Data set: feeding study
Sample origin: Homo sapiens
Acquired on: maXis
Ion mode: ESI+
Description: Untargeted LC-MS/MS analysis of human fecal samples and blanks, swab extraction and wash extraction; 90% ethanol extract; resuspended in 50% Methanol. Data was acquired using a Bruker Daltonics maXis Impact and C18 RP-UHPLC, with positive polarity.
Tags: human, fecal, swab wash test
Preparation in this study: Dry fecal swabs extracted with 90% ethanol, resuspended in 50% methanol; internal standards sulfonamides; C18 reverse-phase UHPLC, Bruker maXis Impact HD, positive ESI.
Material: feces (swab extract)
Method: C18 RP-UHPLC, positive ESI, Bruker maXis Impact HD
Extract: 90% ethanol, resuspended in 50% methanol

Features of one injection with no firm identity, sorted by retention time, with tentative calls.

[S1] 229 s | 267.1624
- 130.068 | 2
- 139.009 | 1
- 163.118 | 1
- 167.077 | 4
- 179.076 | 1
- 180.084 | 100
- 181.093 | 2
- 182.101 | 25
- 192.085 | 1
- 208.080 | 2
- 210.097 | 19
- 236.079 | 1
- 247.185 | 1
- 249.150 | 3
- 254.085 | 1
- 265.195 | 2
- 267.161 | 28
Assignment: Tentative formulas, best first: C13H23N4S+ 0.56. The first would be C13H22N4S as [M+H]+. If C13H23N4S+: fragments: 182.101 C10H16NS+, 180.084 C10H14NS+. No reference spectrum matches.

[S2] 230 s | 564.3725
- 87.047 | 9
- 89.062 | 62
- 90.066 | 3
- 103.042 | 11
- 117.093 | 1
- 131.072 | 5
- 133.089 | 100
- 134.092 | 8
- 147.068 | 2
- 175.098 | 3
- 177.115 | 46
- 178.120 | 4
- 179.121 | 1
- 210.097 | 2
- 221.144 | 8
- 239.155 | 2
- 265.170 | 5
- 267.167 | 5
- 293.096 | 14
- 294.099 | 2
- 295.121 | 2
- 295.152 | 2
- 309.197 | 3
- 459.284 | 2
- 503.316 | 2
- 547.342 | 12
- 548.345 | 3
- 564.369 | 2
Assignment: Tentative composition C28H54NO10+. This spectrum alone may not be enough to confirm it.
Peaks:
  564.369: C28H54NO10+ precursor
  547.342: C28H51O10+ (NH3 lost)
  131.072: C6H11O3+

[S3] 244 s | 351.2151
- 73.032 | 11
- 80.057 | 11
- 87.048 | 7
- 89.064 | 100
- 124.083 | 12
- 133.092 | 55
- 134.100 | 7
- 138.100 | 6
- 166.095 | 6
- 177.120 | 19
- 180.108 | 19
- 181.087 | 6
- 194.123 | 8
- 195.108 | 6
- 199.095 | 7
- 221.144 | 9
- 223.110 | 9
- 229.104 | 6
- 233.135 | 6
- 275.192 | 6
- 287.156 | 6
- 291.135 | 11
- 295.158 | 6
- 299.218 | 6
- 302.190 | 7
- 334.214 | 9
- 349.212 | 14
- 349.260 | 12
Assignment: Tentative composition C20H31O5+. A better scan would help confirm this. Some main peaks are unassigned, so the spectrum may be mixed.

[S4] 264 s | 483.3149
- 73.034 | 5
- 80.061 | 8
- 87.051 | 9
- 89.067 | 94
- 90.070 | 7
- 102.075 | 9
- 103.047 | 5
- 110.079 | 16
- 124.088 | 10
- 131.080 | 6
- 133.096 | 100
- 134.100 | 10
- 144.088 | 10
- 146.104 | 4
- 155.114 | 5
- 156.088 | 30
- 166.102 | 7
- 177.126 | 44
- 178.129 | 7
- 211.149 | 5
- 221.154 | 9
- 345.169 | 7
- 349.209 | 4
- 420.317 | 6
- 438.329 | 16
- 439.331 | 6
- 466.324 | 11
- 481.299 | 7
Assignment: By mass alone: 133.096 C5H13N2O2+, 131.080 C5H11N2O2+. No confident formula. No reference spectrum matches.

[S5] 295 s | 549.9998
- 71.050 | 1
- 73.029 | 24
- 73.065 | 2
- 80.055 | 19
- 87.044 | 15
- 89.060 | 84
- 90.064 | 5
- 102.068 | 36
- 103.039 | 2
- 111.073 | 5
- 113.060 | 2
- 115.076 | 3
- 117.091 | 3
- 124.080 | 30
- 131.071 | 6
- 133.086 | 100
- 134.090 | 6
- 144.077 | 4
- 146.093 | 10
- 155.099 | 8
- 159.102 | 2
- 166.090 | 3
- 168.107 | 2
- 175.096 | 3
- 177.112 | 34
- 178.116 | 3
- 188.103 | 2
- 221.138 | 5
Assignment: By mass alone: 89.060 C4H9O2+, 87.044 C4H7O2+, 73.029 C3H5O2+. Often a marker: 89.060 (polyethylene glycol unit); isomers are possible. No confident formula. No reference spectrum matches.

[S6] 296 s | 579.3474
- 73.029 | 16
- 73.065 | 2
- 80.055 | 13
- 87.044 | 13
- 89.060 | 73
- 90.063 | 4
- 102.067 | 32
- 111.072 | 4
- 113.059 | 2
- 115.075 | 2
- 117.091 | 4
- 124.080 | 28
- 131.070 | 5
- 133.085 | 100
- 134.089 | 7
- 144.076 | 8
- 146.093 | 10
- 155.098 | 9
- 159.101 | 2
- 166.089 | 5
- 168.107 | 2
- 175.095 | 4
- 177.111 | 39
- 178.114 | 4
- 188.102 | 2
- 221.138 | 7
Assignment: By mass alone: 89.060 C4H9O2+, 87.044 C4H7O2+, 73.029 C3H5O2+. Often a marker: 89.060 (polyethylene glycol unit); isomers are possible. No confident formula. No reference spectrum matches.

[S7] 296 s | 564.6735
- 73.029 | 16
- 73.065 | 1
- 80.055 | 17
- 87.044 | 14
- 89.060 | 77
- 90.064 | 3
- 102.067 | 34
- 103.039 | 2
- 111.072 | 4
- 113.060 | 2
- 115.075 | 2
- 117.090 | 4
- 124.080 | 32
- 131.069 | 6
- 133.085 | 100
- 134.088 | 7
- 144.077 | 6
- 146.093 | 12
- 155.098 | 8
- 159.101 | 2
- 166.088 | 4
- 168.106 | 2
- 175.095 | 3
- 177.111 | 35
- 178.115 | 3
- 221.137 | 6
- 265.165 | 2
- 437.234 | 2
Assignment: By mass alone: 89.060 C4H9O2+, 87.044 C4H7O2+, 73.029 C3H5O2+. Often a marker: 89.060 (polyethylene glycol unit); isomers are possible. No confident formula. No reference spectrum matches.

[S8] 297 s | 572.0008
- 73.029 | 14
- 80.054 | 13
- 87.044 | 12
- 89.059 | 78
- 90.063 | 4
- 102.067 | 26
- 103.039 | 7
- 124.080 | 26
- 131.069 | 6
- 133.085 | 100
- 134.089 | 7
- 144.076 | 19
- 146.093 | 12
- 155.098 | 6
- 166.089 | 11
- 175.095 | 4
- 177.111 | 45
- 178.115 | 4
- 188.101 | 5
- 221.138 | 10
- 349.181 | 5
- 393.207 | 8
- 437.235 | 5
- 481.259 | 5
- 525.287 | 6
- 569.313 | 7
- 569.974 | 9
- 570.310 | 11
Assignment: By mass alone: 103.039 C4H7O3+, 89.059 C4H9O2+, 87.044 C4H7O2+, 73.029 C3H5O2+. Often a marker: 89.059 (polyethylene glycol unit); isomers are possible. No confident formula. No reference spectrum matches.

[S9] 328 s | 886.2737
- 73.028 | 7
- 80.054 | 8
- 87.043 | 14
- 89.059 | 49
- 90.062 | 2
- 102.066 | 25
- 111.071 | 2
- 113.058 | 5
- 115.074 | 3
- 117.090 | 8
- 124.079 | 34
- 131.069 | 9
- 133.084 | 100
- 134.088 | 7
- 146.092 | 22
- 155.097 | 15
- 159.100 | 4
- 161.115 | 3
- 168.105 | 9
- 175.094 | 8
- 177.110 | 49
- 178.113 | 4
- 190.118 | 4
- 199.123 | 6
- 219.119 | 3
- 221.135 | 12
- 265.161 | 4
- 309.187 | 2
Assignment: By mass alone: 89.059 C4H9O2+, 87.043 C4H7O2+, 73.028 C3H5O2+. Often a marker: 89.059 (polyethylene glycol unit); isomers are possible. No confident formula. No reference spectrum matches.

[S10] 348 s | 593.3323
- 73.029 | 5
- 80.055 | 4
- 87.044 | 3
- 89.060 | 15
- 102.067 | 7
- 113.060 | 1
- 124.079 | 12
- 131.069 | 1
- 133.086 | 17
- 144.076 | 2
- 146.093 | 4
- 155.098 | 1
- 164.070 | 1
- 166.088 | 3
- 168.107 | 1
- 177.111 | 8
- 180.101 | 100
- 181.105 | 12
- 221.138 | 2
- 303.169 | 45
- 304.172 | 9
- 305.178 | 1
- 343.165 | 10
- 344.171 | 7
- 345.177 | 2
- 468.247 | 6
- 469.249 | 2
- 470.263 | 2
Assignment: Tentatively Urobilinogen, CCC1=C(C)C(Cc2[nH]c(Cc3[nH]c(CC4NC(=O)C(C)=C4CC)c(C)c3CCC(=O)O)c(CCC(=O)O)c2C)NC1=O (C33H44N4O6, [M+H]+). Class: Tetrapyrroles and derivatives.
Peaks:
  468.247: C26H34N3O5+ (C7H11NO lost)
  343.165: C19H23N2O4+
  303.169: C17H23N2O3+
  180.101: C10H14NO2+
  73.029: C3H5O2+
Candidates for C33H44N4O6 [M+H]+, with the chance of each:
  Urobilinogen, CCC1=C(C)C(Cc2[nH]c(Cc3[nH]c(CC4NC(=O)C(C)=C4CC)c(C)c3CCC(=O)O)c(CCC(=O)O)c2C)NC1=O (0.59)
  CCC1=C(C)C(Cc2[nH]c(Cc3[nH]c(CC4NC(=O)C(CC)=C4C)c(C)c3CCC(=O)O)c(CCC(=O)O)c2C)NC1=O (0.08)
  none of these (0.33)

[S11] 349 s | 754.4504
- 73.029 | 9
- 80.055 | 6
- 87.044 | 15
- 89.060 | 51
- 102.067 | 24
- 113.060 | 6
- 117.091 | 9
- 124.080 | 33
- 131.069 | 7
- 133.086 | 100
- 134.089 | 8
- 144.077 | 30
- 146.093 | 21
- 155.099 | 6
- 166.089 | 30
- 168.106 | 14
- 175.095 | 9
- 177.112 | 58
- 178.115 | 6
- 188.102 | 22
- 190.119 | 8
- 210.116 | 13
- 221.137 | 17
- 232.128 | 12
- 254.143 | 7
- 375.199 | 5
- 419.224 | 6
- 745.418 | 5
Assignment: By mass alone: 89.060 C4H9O2+, 87.044 C4H7O2+, 73.029 C3H5O2+. Often a marker: 89.060 (polyethylene glycol unit); isomers are possible. No confident formula. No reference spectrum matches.

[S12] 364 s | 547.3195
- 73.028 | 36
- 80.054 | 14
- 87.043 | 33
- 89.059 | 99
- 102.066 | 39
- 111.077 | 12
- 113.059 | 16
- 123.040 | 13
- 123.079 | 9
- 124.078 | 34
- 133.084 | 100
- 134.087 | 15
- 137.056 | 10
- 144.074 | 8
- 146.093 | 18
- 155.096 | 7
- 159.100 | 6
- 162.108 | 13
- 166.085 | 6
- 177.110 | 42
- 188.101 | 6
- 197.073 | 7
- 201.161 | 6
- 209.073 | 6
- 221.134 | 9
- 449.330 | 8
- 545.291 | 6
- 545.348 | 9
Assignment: By mass alone: 89.059 C4H9O2+, 87.043 C4H7O2+, 73.028 C3H5O2+. Often a marker: 89.059 (polyethylene glycol unit); isomers are possible. No confident formula. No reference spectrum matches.

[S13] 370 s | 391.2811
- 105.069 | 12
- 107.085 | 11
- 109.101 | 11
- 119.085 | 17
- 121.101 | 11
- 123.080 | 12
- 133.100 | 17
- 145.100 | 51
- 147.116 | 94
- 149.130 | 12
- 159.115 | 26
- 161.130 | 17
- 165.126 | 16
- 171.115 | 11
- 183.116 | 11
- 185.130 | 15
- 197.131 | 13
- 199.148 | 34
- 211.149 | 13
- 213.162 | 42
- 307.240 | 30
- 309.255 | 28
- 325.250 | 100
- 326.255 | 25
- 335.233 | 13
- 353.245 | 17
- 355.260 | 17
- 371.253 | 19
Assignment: Tentatively 12-Ketolithocholic acid, CC(CCC(=O)O)C1CCC2C3CCC4CC(O)CCC4(C)C3CC(=O)C12C (C24H38O4, [M+H]+). Class: Steroids and steroid derivatives.
Peaks:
  355.260: C24H35O2+ (2 H2O lost)
  325.250: C23H33O+ (CH6O3 lost)
  309.255: C23H33+ (CH6O4 lost)
  307.240: C23H31+ (CH8O4 lost)
  213.162: C16H21+ (C8H18O4 lost)
  211.149: C16H19+ (C8H20O4 lost)
  199.148: C15H19+ (C9H20O4 lost)
  197.131: C15H17+ (C9H22O4 lost)
  183.116: C14H15+
  171.115: C13H15+
  165.126: C11H17O+
  159.115: C12H15+
  147.116: C11H15+
  145.100: C11H13+
  133.100: C10H13+
  123.080: C8H11O+
  121.101: C9H13+
  119.085: C9H11+
  109.101: C8H13+
  107.085: C8H11+
  105.069: C8H9+
Candidates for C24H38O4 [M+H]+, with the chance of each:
  12-Ketolithocholic acid, CC(CCC(=O)O)C1CCC2C3CCC4CC(O)CCC4(C)C3CC(=O)C12C (0.50)
  7beta-Hydroxy-12-oxo-5beta-cholan-24-oic Acid, CC(CCC(=O)O)C1CCC2C3C(O)CC4CCCCC4(C)C3CC(=O)C12C (0.04)
  none of these (0.46)

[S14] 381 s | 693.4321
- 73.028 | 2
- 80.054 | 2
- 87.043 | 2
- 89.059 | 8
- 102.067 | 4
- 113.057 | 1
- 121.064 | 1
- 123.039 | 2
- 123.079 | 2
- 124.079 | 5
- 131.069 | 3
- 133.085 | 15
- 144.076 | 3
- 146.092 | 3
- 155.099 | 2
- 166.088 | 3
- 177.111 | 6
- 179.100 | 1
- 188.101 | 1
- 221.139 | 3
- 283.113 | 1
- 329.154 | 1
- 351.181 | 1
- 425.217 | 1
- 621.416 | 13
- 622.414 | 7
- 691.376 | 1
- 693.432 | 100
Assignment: By mass alone: 89.059 C4H9O2+, 87.043 C4H7O2+, 73.028 C3H5O2+. Often a marker: 89.059 (polyethylene glycol unit); isomers are possible. No confident formula. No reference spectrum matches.

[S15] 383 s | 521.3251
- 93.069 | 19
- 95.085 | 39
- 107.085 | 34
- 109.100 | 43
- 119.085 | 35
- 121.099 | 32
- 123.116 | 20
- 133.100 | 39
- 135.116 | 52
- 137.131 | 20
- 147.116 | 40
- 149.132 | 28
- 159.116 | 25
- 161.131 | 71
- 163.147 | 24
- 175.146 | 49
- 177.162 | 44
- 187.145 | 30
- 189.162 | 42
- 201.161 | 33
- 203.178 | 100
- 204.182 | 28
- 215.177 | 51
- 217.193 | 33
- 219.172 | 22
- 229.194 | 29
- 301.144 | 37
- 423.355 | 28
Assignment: Tentative formulas, best first: C33H45O5+ 0.41. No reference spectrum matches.

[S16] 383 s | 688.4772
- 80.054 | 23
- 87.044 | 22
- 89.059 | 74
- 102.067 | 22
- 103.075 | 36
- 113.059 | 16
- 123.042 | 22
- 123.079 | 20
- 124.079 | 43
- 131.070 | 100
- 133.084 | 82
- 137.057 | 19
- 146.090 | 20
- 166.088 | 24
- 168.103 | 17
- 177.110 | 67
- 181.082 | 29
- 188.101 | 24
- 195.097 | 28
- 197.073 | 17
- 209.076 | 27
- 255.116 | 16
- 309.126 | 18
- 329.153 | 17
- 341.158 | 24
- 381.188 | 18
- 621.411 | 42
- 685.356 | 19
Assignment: Tentative composition C33H70NO13+. This spectrum alone may not be enough to confirm it.

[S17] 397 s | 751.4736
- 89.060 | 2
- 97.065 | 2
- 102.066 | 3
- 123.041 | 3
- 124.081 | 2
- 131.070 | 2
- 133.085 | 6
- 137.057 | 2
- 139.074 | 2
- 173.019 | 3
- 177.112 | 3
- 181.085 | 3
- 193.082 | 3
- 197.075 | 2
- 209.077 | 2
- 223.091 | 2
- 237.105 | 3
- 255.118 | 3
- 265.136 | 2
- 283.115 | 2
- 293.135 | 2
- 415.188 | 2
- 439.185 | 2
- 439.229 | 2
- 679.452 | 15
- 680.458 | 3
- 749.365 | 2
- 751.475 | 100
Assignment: By mass alone: 89.060 C4H9O2+. No confident formula. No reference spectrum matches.

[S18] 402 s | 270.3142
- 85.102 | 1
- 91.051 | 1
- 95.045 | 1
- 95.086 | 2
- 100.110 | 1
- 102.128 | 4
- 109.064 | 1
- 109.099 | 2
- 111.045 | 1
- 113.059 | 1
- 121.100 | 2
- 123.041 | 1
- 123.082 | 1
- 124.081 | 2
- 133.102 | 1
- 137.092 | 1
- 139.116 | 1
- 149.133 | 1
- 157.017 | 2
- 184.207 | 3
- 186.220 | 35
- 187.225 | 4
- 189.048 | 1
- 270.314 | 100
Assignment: Tentative composition C18H40N+. A better scan would help confirm this.
Peaks:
  270.314: C18H40N+ precursor
  186.220: C12H28N+ (C6H12 lost)
  184.207: C12H26N+ (C6H14 lost)
  102.128: C6H16N+ (C12H24 lost)

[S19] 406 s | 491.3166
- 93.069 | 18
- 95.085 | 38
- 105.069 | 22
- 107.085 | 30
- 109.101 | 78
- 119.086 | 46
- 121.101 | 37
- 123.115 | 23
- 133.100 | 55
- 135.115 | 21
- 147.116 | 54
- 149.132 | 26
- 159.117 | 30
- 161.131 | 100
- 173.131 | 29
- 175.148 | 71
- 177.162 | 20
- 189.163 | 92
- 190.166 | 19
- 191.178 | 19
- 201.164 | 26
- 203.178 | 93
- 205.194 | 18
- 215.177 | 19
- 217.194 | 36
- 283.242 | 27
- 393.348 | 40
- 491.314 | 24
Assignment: By mass alone: 159.117 C12H15+, 119.086 C9H11+. Tentative formulas, best first: C32H43O4+ 0.42; C29H47O4S+ 0.19. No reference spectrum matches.
